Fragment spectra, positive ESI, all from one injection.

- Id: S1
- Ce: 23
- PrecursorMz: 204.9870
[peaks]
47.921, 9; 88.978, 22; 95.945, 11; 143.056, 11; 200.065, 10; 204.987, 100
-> Likely inorganic or metal-containing ion. Estimated probability 0.65. The spectrum may be mixed. Elutes at 1.5 min.

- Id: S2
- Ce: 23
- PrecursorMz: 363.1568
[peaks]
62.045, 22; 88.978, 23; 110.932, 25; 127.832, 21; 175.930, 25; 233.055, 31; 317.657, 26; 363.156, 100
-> Best ion formula, uncertain: C21H24NaO4+. This ion alone may not settle the call. Some main peaks are unassigned, so the spectrum may be mixed. Elutes at 1.6 min.

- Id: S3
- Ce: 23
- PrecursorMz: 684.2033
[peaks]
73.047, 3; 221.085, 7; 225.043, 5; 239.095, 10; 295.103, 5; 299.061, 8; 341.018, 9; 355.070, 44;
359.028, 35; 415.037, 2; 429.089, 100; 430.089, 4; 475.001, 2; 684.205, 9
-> Likely siloxane background ion. Estimated probability 0.95. Elutes at 1.6 min.

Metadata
Organism: Homo sapiens
Instrument: Thermo Orbitrap Exploris 240
Preparation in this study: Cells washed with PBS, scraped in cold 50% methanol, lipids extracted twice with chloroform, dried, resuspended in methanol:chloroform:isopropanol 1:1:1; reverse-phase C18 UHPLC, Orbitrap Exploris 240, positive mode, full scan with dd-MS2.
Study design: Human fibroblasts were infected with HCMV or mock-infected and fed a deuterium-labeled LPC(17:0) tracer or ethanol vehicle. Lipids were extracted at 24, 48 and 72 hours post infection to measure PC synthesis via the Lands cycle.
Sample: strain: HFF-hTERT fibroblasts; time: 48 hours post infection; material: cultured fibroblast cells; treatment: HCMV infection (TB40/E-GFP)
Dataset: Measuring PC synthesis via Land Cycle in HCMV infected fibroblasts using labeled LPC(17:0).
